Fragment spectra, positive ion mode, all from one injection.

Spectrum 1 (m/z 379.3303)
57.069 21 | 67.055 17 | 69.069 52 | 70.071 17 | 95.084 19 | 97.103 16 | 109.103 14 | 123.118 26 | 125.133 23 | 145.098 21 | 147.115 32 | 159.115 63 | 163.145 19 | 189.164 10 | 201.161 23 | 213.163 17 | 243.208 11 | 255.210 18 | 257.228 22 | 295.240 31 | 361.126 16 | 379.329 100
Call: By mass alone: 125.133 C9H17+, 123.118 C9H15+, 69.069 C5H9+, 67.055 C5H7+, 57.069 C4H9+. No formula scored well. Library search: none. RT 10.0 min.

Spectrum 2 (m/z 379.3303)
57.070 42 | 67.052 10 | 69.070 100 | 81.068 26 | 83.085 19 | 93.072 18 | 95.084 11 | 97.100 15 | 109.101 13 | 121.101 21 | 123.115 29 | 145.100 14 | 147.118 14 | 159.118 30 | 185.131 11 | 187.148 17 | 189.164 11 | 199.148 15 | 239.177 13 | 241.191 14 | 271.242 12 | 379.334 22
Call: By mass alone: 121.101 C9H13+, 109.101 C8H13+, 83.085 C6H11+, 69.070 C5H9+, 57.070 C4H9+. No formula scored well. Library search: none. RT 10.0 min.

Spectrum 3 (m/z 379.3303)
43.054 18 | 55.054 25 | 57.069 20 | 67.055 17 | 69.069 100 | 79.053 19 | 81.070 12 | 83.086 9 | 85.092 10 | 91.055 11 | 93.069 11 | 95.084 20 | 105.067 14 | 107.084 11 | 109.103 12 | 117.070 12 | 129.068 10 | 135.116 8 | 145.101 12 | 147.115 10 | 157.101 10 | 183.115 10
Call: By mass alone: 157.101 C12H13+, 145.101 C11H13+, 117.070 C9H9+, 93.069 C7H9+, 83.086 C6H11+, 81.070 C6H9+, 69.069 C5H9+, 67.055 C5H7+, 57.069 C4H9+, 55.054 C4H7+, 43.054 C3H7+. No formula scored well. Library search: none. RT 10.0 min.

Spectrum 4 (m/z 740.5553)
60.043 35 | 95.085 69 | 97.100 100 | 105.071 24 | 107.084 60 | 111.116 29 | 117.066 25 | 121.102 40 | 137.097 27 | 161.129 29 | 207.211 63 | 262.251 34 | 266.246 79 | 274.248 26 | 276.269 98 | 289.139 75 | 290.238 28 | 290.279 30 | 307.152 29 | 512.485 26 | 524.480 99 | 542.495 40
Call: Best ion formula, uncertain: C42H79NO7P+. RT 10.0 min.
Peak formulas, by exact mass: 95.085: C7H11+; 97.100: C7H13+; 111.116: C8H15+; 137.097: C9H13O+; 207.211: C15H27+; 262.251: C18H32N+; 266.246: C17H32NO+; 276.269: C19H34N+; 289.139: C10H26O7P+; 512.485: C35H62NO+; 524.480: C36H62NO+; 542.495: C36H64NO2+

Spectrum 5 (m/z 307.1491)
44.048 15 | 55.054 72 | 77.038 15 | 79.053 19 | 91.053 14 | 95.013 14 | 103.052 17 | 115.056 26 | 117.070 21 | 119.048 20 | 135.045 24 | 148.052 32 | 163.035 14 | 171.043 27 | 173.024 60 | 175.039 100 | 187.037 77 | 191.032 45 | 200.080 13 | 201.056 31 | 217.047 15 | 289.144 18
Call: By mass alone: 117.070 C9H9+, 95.013 C5H3O2+, 77.038 C6H5+, 55.054 C4H7+. No formula scored well. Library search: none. RT 10.0 min.

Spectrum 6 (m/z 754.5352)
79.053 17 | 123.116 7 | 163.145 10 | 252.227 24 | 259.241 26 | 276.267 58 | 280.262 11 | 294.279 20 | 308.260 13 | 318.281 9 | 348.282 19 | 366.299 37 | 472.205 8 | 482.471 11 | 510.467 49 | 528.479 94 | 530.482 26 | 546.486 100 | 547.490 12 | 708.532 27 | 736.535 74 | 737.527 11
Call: Precursor loses CH2O2 to 708.532. By mass alone: 123.116 C9H15+. No formula scored well. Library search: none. RT 10.0 min.

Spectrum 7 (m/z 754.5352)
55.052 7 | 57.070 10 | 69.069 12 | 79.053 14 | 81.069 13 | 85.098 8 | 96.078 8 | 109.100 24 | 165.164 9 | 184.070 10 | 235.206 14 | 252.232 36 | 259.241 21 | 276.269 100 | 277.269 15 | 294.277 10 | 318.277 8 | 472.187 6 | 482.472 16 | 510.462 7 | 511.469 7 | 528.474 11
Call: By mass alone: 165.164 C12H21+, 81.069 C6H9+, 69.069 C5H9+, 57.070 C4H9+. No formula scored well. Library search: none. RT 10.0 min.

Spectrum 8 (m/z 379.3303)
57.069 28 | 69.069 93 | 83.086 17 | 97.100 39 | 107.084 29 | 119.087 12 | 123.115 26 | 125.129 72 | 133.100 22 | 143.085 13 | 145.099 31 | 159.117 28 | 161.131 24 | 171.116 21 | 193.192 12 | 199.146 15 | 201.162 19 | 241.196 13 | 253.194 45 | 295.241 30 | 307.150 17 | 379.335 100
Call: By mass alone: 159.117 C12H15+, 143.085 C11H11+, 83.086 C6H11+, 69.069 C5H9+, 57.069 C4H9+. No formula scored well. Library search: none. RT 10.0 min.

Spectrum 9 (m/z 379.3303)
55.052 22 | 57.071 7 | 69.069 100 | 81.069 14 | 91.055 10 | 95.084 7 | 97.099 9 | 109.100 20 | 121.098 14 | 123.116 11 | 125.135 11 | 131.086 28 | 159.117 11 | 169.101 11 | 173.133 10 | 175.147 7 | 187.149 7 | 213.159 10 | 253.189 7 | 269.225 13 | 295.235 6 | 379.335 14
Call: By mass alone: 173.133 C13H17+, 169.101 C13H13+, 159.117 C12H15+, 131.086 C10H11+, 81.069 C6H9+, 69.069 C5H9+, 57.071 C4H9+. Ranked ion formulas (unconfirmed): C23H43N2O2+ (score 0.43, explains 63%). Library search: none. RT 10.0 min.

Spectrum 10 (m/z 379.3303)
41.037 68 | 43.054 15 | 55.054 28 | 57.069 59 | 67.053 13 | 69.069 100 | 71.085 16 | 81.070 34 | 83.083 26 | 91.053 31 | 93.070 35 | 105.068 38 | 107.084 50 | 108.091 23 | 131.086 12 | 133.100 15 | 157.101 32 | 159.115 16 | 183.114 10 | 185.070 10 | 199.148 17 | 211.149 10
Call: By mass alone: 157.101 C12H13+, 131.086 C10H11+, 93.070 C7H9+, 81.070 C6H9+, 71.085 C5H11+, 55.054 C4H7+, 43.054 C3H7+. No formula scored well. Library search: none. RT 10.0 min.

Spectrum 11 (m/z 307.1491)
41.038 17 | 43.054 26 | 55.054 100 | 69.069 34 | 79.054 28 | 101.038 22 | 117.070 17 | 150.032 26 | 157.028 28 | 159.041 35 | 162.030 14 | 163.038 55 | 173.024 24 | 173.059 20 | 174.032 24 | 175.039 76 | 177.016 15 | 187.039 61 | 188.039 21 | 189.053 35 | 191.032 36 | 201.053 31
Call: By mass alone: 117.070 C9H9+, 101.038 C8H5+, 79.054 C6H7+, 69.069 C5H9+, 55.054 C4H7+, 43.054 C3H7+, 41.038 C3H5+. No formula scored well. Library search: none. RT 10.0 min.

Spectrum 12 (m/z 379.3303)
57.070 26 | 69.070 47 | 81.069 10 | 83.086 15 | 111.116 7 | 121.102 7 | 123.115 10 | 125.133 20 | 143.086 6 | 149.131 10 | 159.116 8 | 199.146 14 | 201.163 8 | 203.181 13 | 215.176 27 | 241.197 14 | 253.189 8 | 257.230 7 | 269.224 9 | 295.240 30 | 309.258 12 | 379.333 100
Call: By mass alone: 159.116 C12H15+, 143.086 C11H11+, 125.133 C9H17+, 111.116 C8H15+, 83.086 C6H11+, 81.069 C6H9+, 69.070 C5H9+, 57.070 C4H9+. Ranked ion formulas (unconfirmed): C23H43N2O2+ (score 0.35, explains 54%). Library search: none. RT 10.0 min.

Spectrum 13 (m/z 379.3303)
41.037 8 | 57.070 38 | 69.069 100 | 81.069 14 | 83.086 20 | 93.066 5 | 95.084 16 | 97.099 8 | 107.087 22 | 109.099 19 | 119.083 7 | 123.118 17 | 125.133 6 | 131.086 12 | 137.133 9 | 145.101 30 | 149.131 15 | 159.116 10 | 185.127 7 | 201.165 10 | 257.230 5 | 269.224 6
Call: By mass alone: 159.116 C12H15+, 145.101 C11H13+, 137.133 C10H17+, 131.086 C10H11+, 125.133 C9H17+, 123.118 C9H15+, 83.086 C6H11+, 81.069 C6H9+, 69.069 C5H9+, 57.070 C4H9+. Ranked ion formulas (unconfirmed): C23H43N2O2+ (score 0.47, explains 61%). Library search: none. RT 10.0 min.

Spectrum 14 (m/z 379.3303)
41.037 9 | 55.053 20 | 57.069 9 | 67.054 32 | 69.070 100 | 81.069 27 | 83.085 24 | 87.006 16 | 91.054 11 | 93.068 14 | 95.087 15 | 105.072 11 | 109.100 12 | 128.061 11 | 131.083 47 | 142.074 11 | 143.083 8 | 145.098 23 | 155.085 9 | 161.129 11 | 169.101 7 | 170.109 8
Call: By mass alone: 169.101 C13H13+, 155.085 C12H11+, 109.100 C8H13+, 91.054 C7H7+, 83.085 C6H11+, 81.069 C6H9+, 69.070 C5H9+, 67.054 C5H7+. No formula scored well. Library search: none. RT 10.0 min.

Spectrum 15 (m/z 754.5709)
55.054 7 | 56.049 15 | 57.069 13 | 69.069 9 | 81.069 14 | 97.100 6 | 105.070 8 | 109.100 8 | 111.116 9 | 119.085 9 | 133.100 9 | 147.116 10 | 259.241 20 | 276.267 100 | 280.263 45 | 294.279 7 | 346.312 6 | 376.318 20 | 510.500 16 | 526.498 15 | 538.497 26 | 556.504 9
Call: By mass alone: 147.116 C11H15+, 133.100 C10H13+, 111.116 C8H15+, 109.100 C8H13+, 105.070 C8H9+, 81.069 C6H9+, 69.069 C5H9+, 57.069 C4H9+, 56.049 C3H6N+, 55.054 C4H7+. Ranked ion formulas (unconfirmed): C43H81NO7P+ (score 0.46, explains 100%). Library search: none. RT 10.1 min.

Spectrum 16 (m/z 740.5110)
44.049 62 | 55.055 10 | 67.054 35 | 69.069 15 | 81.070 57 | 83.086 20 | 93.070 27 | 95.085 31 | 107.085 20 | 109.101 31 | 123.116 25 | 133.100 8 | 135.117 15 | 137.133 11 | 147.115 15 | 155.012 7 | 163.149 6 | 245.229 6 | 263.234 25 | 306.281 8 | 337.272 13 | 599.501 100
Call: By mass alone: 163.149 C12H19+, 137.133 C10H17+, 135.117 C10H15+, 133.100 C10H13+, 123.116 C9H15+, 109.101 C8H13+, 107.085 C8H11+, 95.085 C7H11+, 93.070 C7H9+, 83.086 C6H11+, 81.070 C6H9+, 69.069 C5H9+, 67.054 C5H7+, 55.055 C4H7+, 44.049 C2H6N+. No formula scored well. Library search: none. RT 10.1 min.

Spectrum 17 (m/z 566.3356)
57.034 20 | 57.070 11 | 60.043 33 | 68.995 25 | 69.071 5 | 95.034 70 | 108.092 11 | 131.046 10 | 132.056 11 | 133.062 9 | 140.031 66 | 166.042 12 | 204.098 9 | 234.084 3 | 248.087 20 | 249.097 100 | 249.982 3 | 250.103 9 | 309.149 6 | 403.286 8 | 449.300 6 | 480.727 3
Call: By mass alone: 57.070 C4H9+, 57.034 C3H5O+. No formula scored well. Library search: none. RT 10.1 min.

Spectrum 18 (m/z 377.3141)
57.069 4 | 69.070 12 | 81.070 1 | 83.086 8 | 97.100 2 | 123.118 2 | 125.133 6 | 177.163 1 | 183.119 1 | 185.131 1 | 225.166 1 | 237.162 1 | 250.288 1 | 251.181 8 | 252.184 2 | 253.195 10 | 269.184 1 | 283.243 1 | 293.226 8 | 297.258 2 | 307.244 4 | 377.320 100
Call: By mass alone: 125.133 C9H17+, 97.100 C7H13+, 83.086 C6H11+, 81.070 C6H9+, 69.070 C5H9+. Ranked ion formulas (unconfirmed): C23H41N2O2+ (score 0.13, explains 45%). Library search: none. RT 10.1 min.

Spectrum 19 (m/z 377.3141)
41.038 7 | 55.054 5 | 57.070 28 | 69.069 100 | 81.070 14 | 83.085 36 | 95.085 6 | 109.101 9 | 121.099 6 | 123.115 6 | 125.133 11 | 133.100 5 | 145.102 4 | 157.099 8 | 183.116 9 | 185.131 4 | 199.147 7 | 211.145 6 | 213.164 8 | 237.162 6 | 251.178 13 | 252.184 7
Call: By mass alone: 125.133 C9H17+, 109.101 C8H13+, 95.085 C7H11+, 83.085 C6H11+, 81.070 C6H9+, 69.069 C5H9+, 57.070 C4H9+, 41.038 C3H5+. Ranked ion formulas (unconfirmed): C23H41N2O2+ (score 0.24, explains 76%). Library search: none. RT 10.1 min.

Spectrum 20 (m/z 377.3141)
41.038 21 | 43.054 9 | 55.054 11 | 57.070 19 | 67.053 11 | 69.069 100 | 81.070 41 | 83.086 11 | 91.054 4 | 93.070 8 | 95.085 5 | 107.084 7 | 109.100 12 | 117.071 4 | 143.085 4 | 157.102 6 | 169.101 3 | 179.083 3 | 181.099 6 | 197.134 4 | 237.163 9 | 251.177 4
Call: By mass alone: 157.102 C12H13+, 109.100 C8H13+, 95.085 C7H11+, 93.070 C7H9+, 83.086 C6H11+, 81.070 C6H9+, 69.069 C5H9+, 57.070 C4H9+, 55.054 C4H7+, 43.054 C3H7+, 41.038 C3H5+. Ranked ion formulas (unconfirmed): C23H41N2O2+ (score 0.47, explains 81%). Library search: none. RT 10.1 min.

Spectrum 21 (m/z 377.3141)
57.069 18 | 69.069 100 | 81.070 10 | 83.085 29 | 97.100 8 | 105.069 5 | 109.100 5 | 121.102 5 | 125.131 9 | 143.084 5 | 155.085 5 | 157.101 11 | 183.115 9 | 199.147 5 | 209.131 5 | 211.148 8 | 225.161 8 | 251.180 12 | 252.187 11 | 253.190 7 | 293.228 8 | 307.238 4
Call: By mass alone: 157.101 C12H13+, 125.131 C9H17+, 105.069 C8H9+, 83.085 C6H11+, 81.070 C6H9+, 69.069 C5H9+, 57.069 C4H9+. Ranked ion formulas (unconfirmed): C23H41N2O2+ (score 0.40, explains 66%). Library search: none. RT 10.1 min.

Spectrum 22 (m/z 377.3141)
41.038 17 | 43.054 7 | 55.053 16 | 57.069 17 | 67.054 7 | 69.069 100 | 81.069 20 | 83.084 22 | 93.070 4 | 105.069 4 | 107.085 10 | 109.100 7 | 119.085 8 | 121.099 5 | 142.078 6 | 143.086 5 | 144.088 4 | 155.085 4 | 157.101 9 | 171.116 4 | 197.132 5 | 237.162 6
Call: By mass alone: 157.101 C12H13+, 119.085 C9H11+, 109.100 C8H13+, 107.085 C8H11+, 81.069 C6H9+, 69.069 C5H9+, 67.054 C5H7+, 57.069 C4H9+, 43.054 C3H7+, 41.038 C3H5+. Ranked ion formulas (unconfirmed): C23H41N2O2+ (score 0.34, explains 76%). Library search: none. RT 10.1 min.

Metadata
Organism or sample type: Penicillium atrosanguineum
Acquired on: 6545 Q-TOF LC/MS
Preparation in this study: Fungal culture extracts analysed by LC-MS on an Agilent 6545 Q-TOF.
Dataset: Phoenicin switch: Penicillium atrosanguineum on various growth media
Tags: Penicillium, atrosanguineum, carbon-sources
